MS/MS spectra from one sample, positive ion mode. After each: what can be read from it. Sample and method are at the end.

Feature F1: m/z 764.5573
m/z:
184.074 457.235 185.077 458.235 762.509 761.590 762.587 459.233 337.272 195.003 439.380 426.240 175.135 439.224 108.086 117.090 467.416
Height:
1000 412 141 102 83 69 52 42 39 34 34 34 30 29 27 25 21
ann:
- [C23H38O7P+] - - - - - - - - - - - - - - -
What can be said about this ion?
Best ion formula, uncertain: C42H80NNaO7P+. (p = 0.53). tR 10.2 min.

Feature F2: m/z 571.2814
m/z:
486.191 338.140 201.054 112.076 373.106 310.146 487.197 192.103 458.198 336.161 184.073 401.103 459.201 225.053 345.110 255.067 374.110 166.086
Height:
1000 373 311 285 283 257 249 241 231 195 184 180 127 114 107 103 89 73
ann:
[C29H28NO6+] [C20H20NO4+] [C12H9O3+] [C6H10NO+] [C23H17O5+] [C22H18N2+•] - - [C28H28NO5+] [C24H20N2+•] [C9H12O4+•] [C24H17O6+] - - [C17H17N2O6+] - - [C9H12NO2+]
Identity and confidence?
Tentatively O=C(C1C=CC(c2ccc3c(c2)OCO3)C(C=Cc2ccc3c(c2)OCO3)C1C(=O)N1CCCCC1)N1CCCCC1 or a related isomer (C34H38N2O6, [M+H]+). Class: Benzodioxoles. (p = 0.51). tR 7.2 min.
Structure candidates for C34H38N2O6 [M+H]+, most likely first: O=C(C1C=CC(c2ccc3c(c2)OCO3)C(C=Cc2ccc3c(c2)OCO3)C1C(=O)N1CCCCC1)N1CCCCC1 0.29; O=C(C1C=CC(c2ccc3c(c2)OCO3)C(C(=O)N2CCCCC2)C1C=Cc1ccc2c(c1)OCO2)N1CCCCC1 0.13; Pipercyclobutanamide A(rel), O=C(C=CC1C(C=Cc2ccc3c(c2)OCO3)C(C(=O)N2CCCCC2)C1c1ccc2c(c1)OCO2)N1CCCCC1 0.05; O=C(C=CC1C(c2ccc3c(c2)OCO3)C=CC(C(=O)N2CCCCC2)C1c1ccc2c(c1)OCO2)N1CCCCC1 0.05; O=C(C1C(C=Cc2ccc3c(c2)OCO3)C(C=Cc2ccc3c(c2)OCO3)C1C(=O)N1CCCCC1)N1CCCCC1 0.03; other 0.45

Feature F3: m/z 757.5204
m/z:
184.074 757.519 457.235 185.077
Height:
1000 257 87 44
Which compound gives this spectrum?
Best ion formula, uncertain: C41H75NO9P+. Class: Glycerophospholipids. What was isolated is the M+1 isotope of that ion. (p = 0.85). tR 9.9 min.

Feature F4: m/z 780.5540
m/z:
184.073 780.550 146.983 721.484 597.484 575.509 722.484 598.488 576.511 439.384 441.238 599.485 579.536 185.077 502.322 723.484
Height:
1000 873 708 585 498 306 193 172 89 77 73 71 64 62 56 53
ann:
- [C42H80NNaO8P+ precursor] [C2H5NaO4P+] - - [C40H65NO+•] [C39H72NaO8P+•] - - - - - [C37H71O4+] - - -
What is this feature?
Best ion formula, uncertain: C42H80NNaO8P+. Class: Glycerophospholipids. (p = 0.62). tR 11.3 min.

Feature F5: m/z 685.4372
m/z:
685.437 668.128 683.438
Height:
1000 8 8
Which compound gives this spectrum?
Ion formula C42H63NaO4P+; adduct and structure open. This ion alone may not settle the call. tR 11.8 min.

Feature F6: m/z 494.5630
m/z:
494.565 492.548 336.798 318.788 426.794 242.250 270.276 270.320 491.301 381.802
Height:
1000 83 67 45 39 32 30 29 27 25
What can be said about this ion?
Likely inorganic or metal-containing ion. (p = 0.65). tR 10.7 min.

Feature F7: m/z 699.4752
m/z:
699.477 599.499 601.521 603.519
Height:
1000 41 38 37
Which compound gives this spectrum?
Best ion formula, uncertain: C39H70O8P+. What was isolated is the M+2 isotope of that ion. tR 9.6 min.

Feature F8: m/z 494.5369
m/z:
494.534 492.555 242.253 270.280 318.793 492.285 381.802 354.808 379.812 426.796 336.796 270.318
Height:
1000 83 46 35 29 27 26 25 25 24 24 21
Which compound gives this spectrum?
Likely inorganic or metal-containing ion. (p = 0.65). tR 10.8 min.

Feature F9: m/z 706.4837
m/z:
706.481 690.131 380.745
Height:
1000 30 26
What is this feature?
Best ion formula, uncertain: C37H71NO9P+. What was isolated is the M+2 isotope of that ion. tR 12.3 min.

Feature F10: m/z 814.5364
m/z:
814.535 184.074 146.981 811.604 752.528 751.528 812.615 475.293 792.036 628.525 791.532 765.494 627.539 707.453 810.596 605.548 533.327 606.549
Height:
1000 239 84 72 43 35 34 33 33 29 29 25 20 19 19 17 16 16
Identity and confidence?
Best ion formula, uncertain: C47H77NO8P+. This scan alone may not settle the call. tR 10.6 min.

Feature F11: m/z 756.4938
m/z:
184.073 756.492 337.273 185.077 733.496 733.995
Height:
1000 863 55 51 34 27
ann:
[C5H15NO4P+] [C44H71NO7P+ precursor] [C21H37O3+] - - -
Identity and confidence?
A weak lead: PC 36:8, C44H72NO8P, [M+H-H2O]+. This scan alone may not settle the call. (p = 0.61). tR 10.3 min.

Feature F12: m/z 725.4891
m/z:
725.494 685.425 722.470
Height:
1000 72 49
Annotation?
Best ion formula, uncertain: C39H73NaO8P+. What was isolated is the M+2 isotope of that ion. tR 12.7 min.

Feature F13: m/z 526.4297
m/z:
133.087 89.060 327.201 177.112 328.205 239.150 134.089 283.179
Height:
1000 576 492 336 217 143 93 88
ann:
- - [C14H31O8+] - - [C10H23O6+] - -
What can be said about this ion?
Ion C27H60NO8+, likely [M+NH4]+ of C27H56O8; structure open. Class: Organooxygen compounds. (p = 0.97). tR 8.2 min.
Structure candidates for C27H56O8 [M+NH4]+, most likely first: CCCCCCCCCCCCCOCCOCCOCCOCCOCCOCCOCCO 0.19; CCCCCCCCCCCC(C)OCCOCCOCCOCCOCCOCCOCCO (in silico) 0.10; other 0.71

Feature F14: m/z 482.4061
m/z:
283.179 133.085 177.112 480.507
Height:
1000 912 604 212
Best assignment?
Ion C25H56NO7+, likely [M+NH4]+ of C25H52O7; structure open. Class: Organooxygen compounds. (p = 0.88). tR 8.2 min.
Structure candidates for C25H52O7 [M+NH4]+, most likely first: CCCCCCCCCCCCCOCCOCCOCCOCCOCCOCCO 0.24; CCCCCCCCCCCC(C)OCCOCCOCCOCCOCCOCCO (in silico) 0.08; other 0.68

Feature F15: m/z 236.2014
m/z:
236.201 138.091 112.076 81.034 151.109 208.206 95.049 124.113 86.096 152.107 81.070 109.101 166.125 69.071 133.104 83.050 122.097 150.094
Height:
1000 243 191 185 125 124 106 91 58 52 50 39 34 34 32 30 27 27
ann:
[C15H26NO+ precursor] [C8H12NO+] [C6H10NO+] [C5H5O+] - [C14H26N+] [C6H7O+] [C8H14N+] [C5H12N+] [C9H14NO+] [C6H9+] [C8H13+] - - - [C5H7O+] [C8H12N+] -
Identity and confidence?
Likely the lipid FA 10:2 amide of piperidine (C15H25NO, [M+H]+). (p = 0.76). tR 7.1 min.

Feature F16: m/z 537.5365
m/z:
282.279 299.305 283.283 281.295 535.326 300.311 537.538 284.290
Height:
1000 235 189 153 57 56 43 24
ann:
[C18H36NO+] [C18H39N2O+] - [C18H37N2+] - - [C34H69N2O2+ precursor] -
Best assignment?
Tentatively N-[2-(hexadecanoylamino)ethyl]hexadecanamide, CCCCCCCCCCCCCCCC(=O)NCCNC(=O)CCCCCCCCCCCCCCC or a related isomer (C34H68N2O2, [M+H]+). Class: Fatty Acyls. (p = 0.68). tR 12.0 min.
Structure candidates for C34H68N2O2 [M+H]+, most likely first: N-[2-(hexadecanoylamino)ethyl]hexadecanamide, CCCCCCCCCCCCCCCC(=O)NCCNC(=O)CCCCCCCCCCCCCCC 0.68; other 0.32

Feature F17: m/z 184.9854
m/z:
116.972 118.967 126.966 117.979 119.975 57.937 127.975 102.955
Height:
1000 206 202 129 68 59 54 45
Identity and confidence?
Likely inorganic or metal-containing ion. (p = 0.80). tR 11.1 min.

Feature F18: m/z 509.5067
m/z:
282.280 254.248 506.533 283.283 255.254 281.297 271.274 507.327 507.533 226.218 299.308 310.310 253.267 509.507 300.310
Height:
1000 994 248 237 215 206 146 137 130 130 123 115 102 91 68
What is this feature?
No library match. Formula candidates: C32H65N2O2+ (score 0.18, explains 41%). tR 11.2 min.

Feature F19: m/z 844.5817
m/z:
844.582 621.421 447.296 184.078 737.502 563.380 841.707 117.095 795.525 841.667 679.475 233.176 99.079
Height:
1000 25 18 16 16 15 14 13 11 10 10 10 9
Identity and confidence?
Best ion formula, uncertain: C49H83NO8P+. This scan alone may not settle the call. tR 10.6 min.

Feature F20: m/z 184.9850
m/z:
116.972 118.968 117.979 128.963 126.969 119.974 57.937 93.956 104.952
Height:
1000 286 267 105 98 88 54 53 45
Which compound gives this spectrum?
Likely inorganic or metal-containing ion. (p = 0.80). tR 11.7 min.

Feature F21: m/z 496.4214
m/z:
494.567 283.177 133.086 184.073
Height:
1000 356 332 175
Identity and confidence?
Best ion formula, uncertain: C26H58NO7+. tR 8.6 min.

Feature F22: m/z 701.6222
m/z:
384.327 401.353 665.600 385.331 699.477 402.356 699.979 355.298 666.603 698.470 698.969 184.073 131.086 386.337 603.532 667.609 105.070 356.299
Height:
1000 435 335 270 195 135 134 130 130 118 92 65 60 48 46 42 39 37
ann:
[C26H42NO+] [C26H45N2O+] [C44H77N2O2+] - - - - [C25H39O+] - - - - [C10H11+] - [C39H71O4+] - - -
Best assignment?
Best ion formula, uncertain: C44H81N2O4+. Class: Fatty Acyls. (p = 0.67). tR 9.6 min.
Structure candidates for C44H80N2O4 [M+H]+, most likely first: CCCCCCC(O)CCCCCCCCCCC(=O)NCc1cccc(CNC(=O)CCCCCCCCCCC(O)CCCCCC)c1 0.28; CCCCCCC(O)CCCCCCCCCCC(=O)NCc1ccc(CNC(=O)CCCCCCCCCCC(O)CCCCCC)cc1 0.17; CCCCCCCC(O)CCCCCCCCCC(=O)NCc1cccc(CNC(=O)CCCCCCCCCC(O)CCCCCCC)c1 0.03; other 0.52

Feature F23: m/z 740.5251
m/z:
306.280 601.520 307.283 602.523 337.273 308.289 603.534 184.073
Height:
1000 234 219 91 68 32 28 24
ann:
[C20H36NO+] [C39H69O4+] - - [C21H37O3+] - - -
What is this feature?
Likely LNAPE 18:2/N-18:2, CCCCCC=CCC=CCCCCCCCC(=O)NCCOP(=O)(O)OCC(O)COC(=O)CCCCCCCC=CCC=CCCCCC or a close isomer (C41H74NO8P, [M+H]+). Class: Glycerophospholipids. (p = 0.77). tR 9.7 min.
Structure candidates for C41H74NO8P [M+H]+, most likely first: LNAPE 18:2/N-18:2, CCCCCC=CCC=CCCCCCCCC(=O)NCCOP(=O)(O)OCC(O)COC(=O)CCCCCCCC=CCC=CCCCCC 0.77; other 0.23

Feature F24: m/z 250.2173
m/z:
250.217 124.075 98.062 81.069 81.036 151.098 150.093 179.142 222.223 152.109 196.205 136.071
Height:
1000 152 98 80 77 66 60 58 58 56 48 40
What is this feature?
Ion formula C16H28NO+; adduct and structure open. This scan alone may not settle the call. tR 7.5 min.

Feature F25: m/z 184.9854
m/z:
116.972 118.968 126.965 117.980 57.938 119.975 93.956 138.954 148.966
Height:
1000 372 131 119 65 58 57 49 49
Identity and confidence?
Likely inorganic or metal-containing ion. (p = 0.80). tR 12.1 min.

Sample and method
Source given for the study: food metagenome
Instrument: maXis
Sample metadata: extract: ethanol-water (19:1); method: C18 reverse phase UHPLC, ESI positive, Bruker maXis impact HD; setting: solid material, frozen; material: Pork_sausage
Project: GFOP - Food - Beverage - Data set 1
